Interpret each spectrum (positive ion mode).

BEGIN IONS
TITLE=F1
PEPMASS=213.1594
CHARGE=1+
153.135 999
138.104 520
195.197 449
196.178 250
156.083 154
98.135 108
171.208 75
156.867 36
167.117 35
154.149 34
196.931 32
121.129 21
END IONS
Composition C11H21N2O2+; not identified further. A better scan would help confirm this. Much of the strong signal is not assigned to this ion. Eluted at 1087 s.

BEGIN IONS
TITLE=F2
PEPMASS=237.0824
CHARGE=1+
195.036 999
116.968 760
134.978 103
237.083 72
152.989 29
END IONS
Likely calcium adduct ion: CaC8H21O3S+. Confidence 0.93. Eluted at 1117 s.

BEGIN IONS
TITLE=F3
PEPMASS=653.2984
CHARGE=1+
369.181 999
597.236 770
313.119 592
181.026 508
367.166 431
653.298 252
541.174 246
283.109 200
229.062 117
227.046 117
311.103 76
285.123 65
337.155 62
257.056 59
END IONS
Ion formula probably C33H51O9P2+. Confidence 0.58. Eluted at 1285 s.
Fragment ions: 653.298 precursor; 597.236 C29H43O9P2+ (C4H8 lost); 541.174 C25H35O9P2+ (C8H16 lost); 369.181 C19H30O5P+; 313.119 C15H22O5P+; 311.103 C15H20O5P+; 285.123 C14H22O4P+; 283.109 C14H20O4P+; 257.056 C11H14O5P+; 229.062 C10H14O4P+; 227.046 C10H12O4P+; 181.026 C5H10O5P+

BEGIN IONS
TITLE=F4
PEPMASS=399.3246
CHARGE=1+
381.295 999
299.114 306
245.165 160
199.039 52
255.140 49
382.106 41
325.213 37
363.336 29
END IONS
Composition C27H43O2+; not identified further. A better scan would help confirm this. Much of the strong signal is not assigned to this ion. Eluted at 1331 s.

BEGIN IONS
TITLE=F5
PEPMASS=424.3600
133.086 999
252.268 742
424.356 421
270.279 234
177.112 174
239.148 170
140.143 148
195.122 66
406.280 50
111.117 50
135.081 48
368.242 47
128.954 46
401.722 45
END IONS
Likely Laureth-5, CCCCCCCCCCCCOCCOCCOCCOCCOCCO or a close isomer (C22H46O6, [M+NH4]+). Likely class: Organooxygen compounds. Confidence 0.73. Eluted at 1220 s.
Fragment ions: 239.148 C10H23O6+ (C12H27N lost); 195.122 C8H19O5+; 111.117 C8H15+
Structure candidates for C22H46O6 [M+NH4]+, most likely first: Laureth-5, CCCCCCCCCCCCOCCOCCOCCOCCOCCO: 73%; other: 27%

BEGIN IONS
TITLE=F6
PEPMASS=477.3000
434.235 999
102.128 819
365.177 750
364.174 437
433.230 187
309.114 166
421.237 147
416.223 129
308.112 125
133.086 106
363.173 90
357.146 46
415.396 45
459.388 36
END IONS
Losses from the precursor: C4H8 to 421.237. By mass alone: 133.086 C6H13O3+, 102.128 C6H16N+. Eluted at 1257 s.

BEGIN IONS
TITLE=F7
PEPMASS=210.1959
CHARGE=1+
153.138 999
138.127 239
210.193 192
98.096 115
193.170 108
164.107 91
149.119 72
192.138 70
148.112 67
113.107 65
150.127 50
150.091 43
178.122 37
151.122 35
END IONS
Likely formula C12H23N3 ([M+H]+, ion C12H24N3+). Confidence 0.85. Eluted at 1373 s.
Fragment ions: 193.170 C12H21N2+ (NH3 lost); 153.138 C9H17N2+ (C3H7N lost); 150.127 C10H16N+ (C2H8N2 lost); 138.127 C9H16N+ (C3H8N2 lost); 113.107 C6H13N2+ (C6H11N lost); 98.096 C6H12N+ (C6H12N2 lost)

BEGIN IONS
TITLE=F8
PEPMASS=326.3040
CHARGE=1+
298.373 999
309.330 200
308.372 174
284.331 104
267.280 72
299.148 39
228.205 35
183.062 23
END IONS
Ion formula probably C20H40NO2+. Much of the strong signal is not assigned to this ion. Eluted at 1215 s.

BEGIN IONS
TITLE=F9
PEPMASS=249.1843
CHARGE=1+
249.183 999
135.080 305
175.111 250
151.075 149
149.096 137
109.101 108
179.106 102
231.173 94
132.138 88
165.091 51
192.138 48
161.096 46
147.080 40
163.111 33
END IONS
Losses from the precursor: H2O to 231.173. By mass alone: 109.101 C8H13+. Eluted at 1340 s.

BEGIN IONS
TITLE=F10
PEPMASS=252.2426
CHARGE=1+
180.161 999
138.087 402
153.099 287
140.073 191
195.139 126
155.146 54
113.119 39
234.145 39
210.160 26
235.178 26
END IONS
Composition C15H30N3+; not identified further. A better scan would help confirm this. Much of the strong signal is not assigned to this ion. Eluted at 1218 s.

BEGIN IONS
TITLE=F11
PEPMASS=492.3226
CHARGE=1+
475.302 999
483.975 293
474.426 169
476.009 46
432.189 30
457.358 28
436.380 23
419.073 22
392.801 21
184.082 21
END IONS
Ion formula probably C28H47NO4P+. This ion alone may not settle the call. Eluted at 1160 s.

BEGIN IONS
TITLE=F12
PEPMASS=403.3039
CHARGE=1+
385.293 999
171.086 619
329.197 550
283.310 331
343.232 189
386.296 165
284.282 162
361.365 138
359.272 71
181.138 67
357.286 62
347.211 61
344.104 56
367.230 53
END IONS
Losses from the precursor: H2O to 385.293. By mass alone: 171.086 C6H11N4O2+. Eluted at 1387 s.

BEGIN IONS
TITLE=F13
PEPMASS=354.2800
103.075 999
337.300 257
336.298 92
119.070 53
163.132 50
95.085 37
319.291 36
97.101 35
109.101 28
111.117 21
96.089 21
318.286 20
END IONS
By mass alone: 119.070 C5H11O3+, 103.075 C5H11O2+. Eluted at 1344 s.

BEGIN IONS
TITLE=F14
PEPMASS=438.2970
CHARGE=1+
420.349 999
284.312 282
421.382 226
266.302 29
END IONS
Composition C21H45NO6P+; not identified further. A better scan would help confirm this. Much of the strong signal is not assigned to this ion. Eluted at 1352 s.

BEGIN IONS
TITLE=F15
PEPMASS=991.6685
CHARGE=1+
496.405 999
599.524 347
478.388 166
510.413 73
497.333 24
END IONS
Composition C48H101N2O14P2+; not identified further. A better scan would help confirm this. Confidence 0.97. Eluted at 1204 s.
Fragment ions: 510.413 C30H56NO5+; 478.388 C29H52NO4+

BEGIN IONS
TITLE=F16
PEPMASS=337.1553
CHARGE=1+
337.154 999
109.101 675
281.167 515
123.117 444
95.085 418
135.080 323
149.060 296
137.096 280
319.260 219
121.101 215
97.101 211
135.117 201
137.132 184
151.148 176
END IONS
By mass alone: 151.148 C11H19+, 137.132 C10H17+, 137.096 C9H13O+, 135.117 C10H15+, 123.117 C9H15+, 121.101 C9H13+, 109.101 C8H13+, 97.101 C7H13+, 95.085 C7H11+. Candidate ion formulas, none certain: C18H26O4P+ (score 0.15, explains 92%). Eluted at 1103 s.

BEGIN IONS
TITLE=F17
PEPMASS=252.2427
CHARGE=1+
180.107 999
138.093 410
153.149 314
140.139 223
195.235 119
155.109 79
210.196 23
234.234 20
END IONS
Composition C15H30N3+; not identified further. A better scan would help confirm this. Much of the strong signal is not assigned to this ion. Eluted at 1366 s.

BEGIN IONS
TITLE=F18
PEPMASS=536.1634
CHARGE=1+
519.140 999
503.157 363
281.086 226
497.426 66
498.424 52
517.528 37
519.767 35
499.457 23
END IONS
Likely siloxane background ion. A better scan would help confirm this. Confidence 0.93. Eluted at 1326 s.

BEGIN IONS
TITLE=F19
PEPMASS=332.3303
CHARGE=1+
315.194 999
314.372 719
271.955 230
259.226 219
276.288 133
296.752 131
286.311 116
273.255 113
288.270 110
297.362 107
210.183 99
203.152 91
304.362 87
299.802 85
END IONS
Composition C23H42N+; not identified further. A better scan would help confirm this. Eluted at 1130 s.

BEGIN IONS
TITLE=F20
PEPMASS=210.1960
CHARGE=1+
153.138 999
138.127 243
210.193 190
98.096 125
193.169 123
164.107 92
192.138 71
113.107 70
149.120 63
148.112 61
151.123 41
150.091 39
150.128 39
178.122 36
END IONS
Likely formula C12H23N3 ([M+H]+, ion C12H24N3+). Confidence 0.85. Eluted at 1185 s.
Fragment ions: 193.169 C12H21N2+ (NH3 lost); 153.138 C9H17N2+ (C3H7N lost); 151.123 C9H15N2+ (C3H9N lost); 138.127 C9H16N+ (C3H8N2 lost); 113.107 C6H13N2+ (C6H11N lost); 98.096 C6H12N+ (C6H12N2 lost)

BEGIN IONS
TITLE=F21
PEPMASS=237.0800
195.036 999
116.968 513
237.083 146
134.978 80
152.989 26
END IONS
Likely calcium adduct ion: CaC8H21O3S+. Confidence 0.93. Eluted at 1254 s.

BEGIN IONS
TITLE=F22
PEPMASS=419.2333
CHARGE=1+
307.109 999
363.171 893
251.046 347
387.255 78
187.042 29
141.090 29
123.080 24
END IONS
[M+H]+ of C24H35O4P; a weak lead is CC(C)(C)c1ccc(OP(=O)(O)Oc2ccccc2C(C)(C)C)c(C(C)(C)C)c1 or something close to it. Likely class: Organic phosphoric acids and derivatives. Confidence 0.50. Eluted at 1250 s.
Fragment ions: 363.171 C20H28O4P+ (C4H8 lost); 307.109 C16H20O4P+ (C8H16 lost); 251.046 C12H12O4P+ (C12H24 lost)
Structure candidates for C24H35O4P [M+H]+, most likely first: CC(C)(C)c1ccc(OP(=O)(O)Oc2ccccc2C(C)(C)C)c(C(C)(C)C)c1: 17%; CC(C)(C)c1ccc(OP(=O)(O)Oc2ccc(C(C)(C)C)cc2C(C)(C)C)cc1 (in silico): 5%; other: 78%

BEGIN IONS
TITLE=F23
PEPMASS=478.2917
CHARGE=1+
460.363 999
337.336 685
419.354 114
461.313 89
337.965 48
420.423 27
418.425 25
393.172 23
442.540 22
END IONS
Composition C23H45NO7P+; not identified further. A better scan would help confirm this. Much of the strong signal is not assigned to this ion. Eluted at 1131 s.

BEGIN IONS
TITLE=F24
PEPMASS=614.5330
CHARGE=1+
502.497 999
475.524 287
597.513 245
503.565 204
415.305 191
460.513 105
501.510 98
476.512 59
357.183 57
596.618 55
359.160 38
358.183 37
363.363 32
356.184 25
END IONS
Candidate ion formulas, none certain: C36H72NO6+ (score 0.31, explains 37%). Eluted at 1323 s.

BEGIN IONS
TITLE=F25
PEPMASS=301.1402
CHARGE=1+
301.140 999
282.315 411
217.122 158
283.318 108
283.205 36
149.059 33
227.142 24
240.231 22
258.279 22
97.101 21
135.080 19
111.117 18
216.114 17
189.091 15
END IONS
Ion formula probably C16H22NaO4+. This ion alone may not settle the call. Eluted at 1358 s.

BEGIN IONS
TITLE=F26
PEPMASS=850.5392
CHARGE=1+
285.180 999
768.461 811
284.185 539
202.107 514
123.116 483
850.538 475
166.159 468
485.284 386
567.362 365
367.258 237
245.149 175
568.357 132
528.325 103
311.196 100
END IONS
By mass alone: 166.159 C11H20N+, 123.116 C9H15+. Eluted at 1377 s.

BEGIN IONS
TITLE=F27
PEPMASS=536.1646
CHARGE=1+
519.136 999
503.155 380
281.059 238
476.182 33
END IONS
Likely siloxane background ion. A better scan would help confirm this. Confidence 0.93. Eluted at 1183 s.

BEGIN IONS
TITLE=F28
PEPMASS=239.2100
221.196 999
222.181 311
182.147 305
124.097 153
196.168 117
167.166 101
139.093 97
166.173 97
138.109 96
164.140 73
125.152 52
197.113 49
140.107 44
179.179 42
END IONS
Ion formula probably C14H27N2O+. A better scan would help confirm this. Eluted at 1290 s.

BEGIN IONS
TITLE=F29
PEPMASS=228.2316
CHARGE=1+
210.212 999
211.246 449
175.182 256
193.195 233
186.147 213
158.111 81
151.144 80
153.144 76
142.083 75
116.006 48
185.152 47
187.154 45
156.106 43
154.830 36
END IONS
Ion formula probably C14H30NO+. Much of the strong signal is not assigned to this ion. Eluted at 1191 s.

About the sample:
Organism or sample type: Homo sapiens
Instrument: LTQ Orbitrap Velos
Sample: treatment: mock infection; extract: MPLEx chloroform/methanol, organic phase; method: lipidomics, positive mode, LTQ Orbitrap Velos, HSS T3 column; material: primary human airway epithelial cells; time: 48 h
Title: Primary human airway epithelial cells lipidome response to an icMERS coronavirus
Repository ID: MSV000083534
